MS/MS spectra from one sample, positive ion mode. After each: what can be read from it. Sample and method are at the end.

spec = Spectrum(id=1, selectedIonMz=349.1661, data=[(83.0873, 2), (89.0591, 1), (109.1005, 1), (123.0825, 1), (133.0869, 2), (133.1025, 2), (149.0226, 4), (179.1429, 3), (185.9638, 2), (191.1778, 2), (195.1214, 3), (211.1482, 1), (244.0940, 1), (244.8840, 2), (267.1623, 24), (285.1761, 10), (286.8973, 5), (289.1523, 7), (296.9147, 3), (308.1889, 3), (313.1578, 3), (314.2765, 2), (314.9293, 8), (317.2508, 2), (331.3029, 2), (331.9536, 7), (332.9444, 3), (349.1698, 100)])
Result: Low-mass fragments fit 133.1025 C10H13+, 89.0591 C4H9O2+. No confident formula. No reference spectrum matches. Retention time: 1.5 min.

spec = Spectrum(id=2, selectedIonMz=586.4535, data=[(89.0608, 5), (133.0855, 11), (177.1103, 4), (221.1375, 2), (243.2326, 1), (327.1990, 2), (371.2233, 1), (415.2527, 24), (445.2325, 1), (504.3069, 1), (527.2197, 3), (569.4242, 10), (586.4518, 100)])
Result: Tentatively CCCCCCCCCCCOCCOCCOCCOCCOCCOCCOCCOCCOCCO or a related isomer (C29H60O10, [M+NH4]+). Likely class: Organooxygen compounds. Confidence 0.50. Retention time: 1.3 min.
Possible structures for C29H60O10 [M+NH4]+ (probability): CCCCCCCCCCCOCCOCCOCCOCCOCCOCCOCCOCCOCCO (0.24); CCCCCCCCCC(C)OCCOCCOCCOCCOCCOCCOCCOCCOCCO (in silico) (0.05); none of these (0.71)
Fragment ions: 586.4518 C29H64NO10+ (precursor); 569.4242 C29H61O10+; 415.2527 C18H39O10+; 327.1990 C14H31O8+; 243.2326 C15H31O2+; 221.1375 C10H21O5+; 133.0855 C6H13O3+; 89.0608 C4H9O2+

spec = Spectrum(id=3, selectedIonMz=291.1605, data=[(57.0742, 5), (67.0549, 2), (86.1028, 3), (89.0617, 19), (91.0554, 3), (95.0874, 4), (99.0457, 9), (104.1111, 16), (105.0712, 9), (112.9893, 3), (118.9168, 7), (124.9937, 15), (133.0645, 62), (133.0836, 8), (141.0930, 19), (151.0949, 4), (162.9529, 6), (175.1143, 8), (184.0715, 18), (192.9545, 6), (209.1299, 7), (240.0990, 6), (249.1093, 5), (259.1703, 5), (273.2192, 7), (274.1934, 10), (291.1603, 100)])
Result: Tentative composition C17H23O4+. This scan alone may not settle the call. Retention time: 1.3 min.

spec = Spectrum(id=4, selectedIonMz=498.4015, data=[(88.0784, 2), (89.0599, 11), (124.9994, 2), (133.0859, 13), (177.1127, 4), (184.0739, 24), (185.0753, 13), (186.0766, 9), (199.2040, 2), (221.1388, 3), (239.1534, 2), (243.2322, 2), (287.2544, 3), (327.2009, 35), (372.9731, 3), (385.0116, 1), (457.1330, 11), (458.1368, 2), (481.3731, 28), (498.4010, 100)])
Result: Mass differences fit NH3 to 481.3731. Low-mass fragments fit 89.0599 C4H9O2+. Often a marker: 89.0599 (polyethylene glycol unit); isomers are possible. No confident formula. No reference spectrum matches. Retention time: 1.4 min.

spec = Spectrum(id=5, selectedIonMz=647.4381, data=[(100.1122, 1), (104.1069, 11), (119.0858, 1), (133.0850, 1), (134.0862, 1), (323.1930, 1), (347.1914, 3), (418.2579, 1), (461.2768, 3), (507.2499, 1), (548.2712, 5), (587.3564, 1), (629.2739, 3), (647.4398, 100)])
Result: Low-mass fragments fit 119.0858 C9H11+, 104.1069 C5H14NO+, 100.1122 C6H14N+. Often a marker: 104.1069 (choline); isomers are possible. No confident formula. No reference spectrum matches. Retention time: 1.4 min.

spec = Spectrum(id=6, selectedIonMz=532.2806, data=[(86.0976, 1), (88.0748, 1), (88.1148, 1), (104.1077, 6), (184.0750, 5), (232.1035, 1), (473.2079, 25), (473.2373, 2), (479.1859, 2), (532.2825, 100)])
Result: Mass differences fit C3H9N to 473.2079. Low-mass fragments fit 104.1077 C5H14NO+, 88.0748 C4H10NO+. Often a marker: 104.1077 (choline); isomers are possible. No confident formula. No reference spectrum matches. Retention time: 1.3 min.

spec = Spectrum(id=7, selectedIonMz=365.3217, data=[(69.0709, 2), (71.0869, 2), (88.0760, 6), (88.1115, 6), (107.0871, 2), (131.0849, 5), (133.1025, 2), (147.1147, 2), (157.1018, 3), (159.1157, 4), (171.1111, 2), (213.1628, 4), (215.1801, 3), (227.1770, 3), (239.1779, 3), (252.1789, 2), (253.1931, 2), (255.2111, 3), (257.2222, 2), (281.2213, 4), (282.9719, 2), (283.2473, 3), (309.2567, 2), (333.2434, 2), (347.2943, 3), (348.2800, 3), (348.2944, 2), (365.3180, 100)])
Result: Mass differences fit NH3 to 348.2944. Low-mass fragments fit 157.1018 C12H13+, 133.1025 C10H13+, 88.1115 C5H14N+, 88.0760 C4H10NO+, 69.0709 C5H9+. No confident formula. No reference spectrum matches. Retention time: 1.2 min.

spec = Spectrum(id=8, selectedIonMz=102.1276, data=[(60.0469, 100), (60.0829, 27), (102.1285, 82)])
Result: Tentative composition C6H16N+. Much of the strong signal is not assigned to this ion. Retention time: 1.3 min.

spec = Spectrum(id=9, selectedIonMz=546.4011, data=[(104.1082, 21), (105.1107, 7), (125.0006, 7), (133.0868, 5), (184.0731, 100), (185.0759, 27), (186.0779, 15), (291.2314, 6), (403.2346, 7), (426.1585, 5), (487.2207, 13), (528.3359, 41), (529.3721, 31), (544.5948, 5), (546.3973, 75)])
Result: Mass differences fit NH3 to 529.3721. Low-mass fragments fit 104.1082 C5H14NO+. Often a marker: 104.1082 (choline); isomers are possible. No confident formula. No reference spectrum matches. Retention time: 1.4 min.

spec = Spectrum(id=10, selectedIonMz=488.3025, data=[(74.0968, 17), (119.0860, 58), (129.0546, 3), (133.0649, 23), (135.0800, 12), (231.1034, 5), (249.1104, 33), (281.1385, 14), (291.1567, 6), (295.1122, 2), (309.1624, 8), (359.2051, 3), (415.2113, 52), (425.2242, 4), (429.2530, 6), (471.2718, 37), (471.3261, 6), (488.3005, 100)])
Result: Tentative composition C28H42NO6+. Confidence 0.89. Retention time: 1.2 min.
Fragment ions: 488.3005 C28H42NO6+ (precursor); 471.2718 C28H39O6+; 415.2113 C24H31O6+; 281.1385 C15H21O5+; 249.1104 C14H17O4+; 231.1034 C14H15O3+; 135.0800 C9H11O+; 133.0649 C9H9O+; 129.0546 C6H9O3+; 119.0860 C9H11+

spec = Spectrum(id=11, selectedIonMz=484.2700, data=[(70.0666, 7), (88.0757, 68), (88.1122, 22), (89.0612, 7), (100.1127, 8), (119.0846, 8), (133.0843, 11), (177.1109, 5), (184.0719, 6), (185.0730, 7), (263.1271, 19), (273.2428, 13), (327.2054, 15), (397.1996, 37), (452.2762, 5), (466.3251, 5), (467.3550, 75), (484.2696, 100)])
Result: Low-mass fragments fit 100.1127 C6H14N+, 88.1122 C5H14N+, 88.0757 C4H10NO+. No confident formula. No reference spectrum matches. Retention time: 1.2 min.

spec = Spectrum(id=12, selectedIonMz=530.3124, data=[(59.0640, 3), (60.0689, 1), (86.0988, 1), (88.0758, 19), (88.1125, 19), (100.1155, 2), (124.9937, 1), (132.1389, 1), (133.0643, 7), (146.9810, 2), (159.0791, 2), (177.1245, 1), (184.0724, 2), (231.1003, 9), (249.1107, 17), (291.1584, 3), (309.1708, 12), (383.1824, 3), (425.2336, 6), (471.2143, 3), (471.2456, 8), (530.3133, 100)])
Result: Low-mass fragments fit 132.1389 C7H18NO+, 88.1125 C5H14N+, 88.0758 C4H10NO+. No confident formula. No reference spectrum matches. Retention time: 1.3 min.

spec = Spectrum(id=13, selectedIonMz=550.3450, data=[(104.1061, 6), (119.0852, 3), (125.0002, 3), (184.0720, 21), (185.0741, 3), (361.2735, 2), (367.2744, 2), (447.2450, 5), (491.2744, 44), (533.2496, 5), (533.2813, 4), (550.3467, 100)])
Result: Mass differences fit C3H9N to 491.2744. Low-mass fragments fit 119.0852 C9H11+, 104.1061 C5H14NO+. No confident formula. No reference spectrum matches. Retention time: 1.4 min.

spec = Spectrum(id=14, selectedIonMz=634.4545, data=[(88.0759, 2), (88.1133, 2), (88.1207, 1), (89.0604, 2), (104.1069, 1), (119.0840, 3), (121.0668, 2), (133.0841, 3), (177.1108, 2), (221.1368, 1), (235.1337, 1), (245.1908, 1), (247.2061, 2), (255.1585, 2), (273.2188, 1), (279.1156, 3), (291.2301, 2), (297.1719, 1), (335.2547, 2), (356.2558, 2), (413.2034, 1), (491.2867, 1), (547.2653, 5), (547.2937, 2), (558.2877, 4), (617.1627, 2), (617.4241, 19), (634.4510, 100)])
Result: Tentatively Nonoxynol-9, CCCCCCCCCc1ccc(OCCOCCOCCOCCOCCOCCOCCOCCOCCO)cc1 (C33H60O10, [M+NH4]+). Confidence 0.58. Retention time: 1.4 min.
Possible structures for C33H60O10 [M+NH4]+ (probability): Nonoxynol-9, CCCCCCCCCc1ccc(OCCOCCOCCOCCOCCOCCOCCOCCOCCO)cc1 (0.58); none of these (0.42)
Fragment ions: 634.4510 C33H64NO10+ (precursor); 617.4241 C33H61O10+; 491.2867 C24H43O10+; 291.2301 C19H31O2+; 255.1585 C14H23O4+; 247.2061 C17H27O+; 245.1908 C17H25O+; 235.1337 C14H19O3+; 221.1368 C10H21O5+; 177.1108 C8H17O4+; 89.0604 C4H9O2+

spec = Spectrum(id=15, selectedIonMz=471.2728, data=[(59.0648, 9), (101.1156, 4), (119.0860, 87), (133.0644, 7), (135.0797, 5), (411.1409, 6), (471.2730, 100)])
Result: Tentative composition C28H39O6+. Another ion of the same compound would help confirm this. Confidence 0.81. Retention time: 1.3 min.
Fragment ions: 471.2730 C28H39O6+ (precursor); 135.0797 C9H11O+; 133.0644 C9H9O+; 119.0860 C9H11+

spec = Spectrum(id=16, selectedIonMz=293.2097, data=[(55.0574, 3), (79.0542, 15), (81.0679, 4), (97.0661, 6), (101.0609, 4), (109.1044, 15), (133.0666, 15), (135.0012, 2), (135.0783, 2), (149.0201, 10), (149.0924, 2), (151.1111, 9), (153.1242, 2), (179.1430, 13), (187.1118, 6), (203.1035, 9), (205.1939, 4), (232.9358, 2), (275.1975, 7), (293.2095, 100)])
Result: Low-mass fragments fit 101.0609 C5H9O2+, 97.0661 C6H9O+, 79.0542 C6H7+. No confident formula. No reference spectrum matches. Retention time: 1.2 min.

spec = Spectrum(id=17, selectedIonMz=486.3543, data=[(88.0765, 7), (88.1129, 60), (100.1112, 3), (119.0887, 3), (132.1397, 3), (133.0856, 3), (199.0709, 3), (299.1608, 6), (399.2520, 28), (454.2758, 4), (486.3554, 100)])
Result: Low-mass fragments fit 100.1112 C6H14N+, 88.1129 C5H14N+, 88.0765 C4H10NO+. Ranked ion formulas (unconfirmed): C25H48N3O6+, score 0.10. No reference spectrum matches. Retention time: 1.2 min.

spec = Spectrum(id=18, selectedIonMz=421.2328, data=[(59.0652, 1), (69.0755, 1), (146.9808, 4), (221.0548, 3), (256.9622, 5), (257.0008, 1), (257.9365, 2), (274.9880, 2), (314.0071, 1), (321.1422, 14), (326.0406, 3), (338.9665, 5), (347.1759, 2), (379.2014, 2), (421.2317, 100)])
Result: [M+Na]+ of C18H39O7P; probably Tri(butoxyethyl)phosphate, CCCCOCCOP(=O)(OCCOCCCC)OCCOCCCC or a near isomer. Likely class: Organic phosphoric acids and derivatives. Confidence 0.84. Retention time: 1.2 min.
Possible structures for C18H39O7P [M+Na]+ (probability): Tri(butoxyethyl)phosphate, CCCCOCCOP(=O)(OCCOCCCC)OCCOCCCC (0.52); none of these (0.48)
Fragment ions: 421.2317 C18H39NaO7P+ (precursor); 321.1422 C12H27NaO6P+; 221.0548 C6H15NaO5P+; 146.9808 C2H5NaO4P+

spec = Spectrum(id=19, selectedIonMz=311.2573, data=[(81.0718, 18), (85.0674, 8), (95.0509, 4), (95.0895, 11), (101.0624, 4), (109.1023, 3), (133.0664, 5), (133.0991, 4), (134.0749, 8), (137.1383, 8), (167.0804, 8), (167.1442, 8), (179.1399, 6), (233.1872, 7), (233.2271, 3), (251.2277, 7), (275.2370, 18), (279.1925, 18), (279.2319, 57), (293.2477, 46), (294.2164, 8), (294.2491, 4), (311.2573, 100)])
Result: Likely formula C19H34O3 ([M+H]+, ion C19H35O3+). Confidence 0.87. Retention time: 1.3 min.
Fragment ions: 311.2573 C19H35O3+ (precursor); 293.2477 C19H33O2+; 279.2319 C18H31O2+; 275.2370 C19H31O+; 233.2271 C17H29+; 167.1442 C11H19O+; 109.1023 C8H13+

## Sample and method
Source: Ovis aries
This injection: treatment: gestational BPA; dose: low; material: plasma
Study: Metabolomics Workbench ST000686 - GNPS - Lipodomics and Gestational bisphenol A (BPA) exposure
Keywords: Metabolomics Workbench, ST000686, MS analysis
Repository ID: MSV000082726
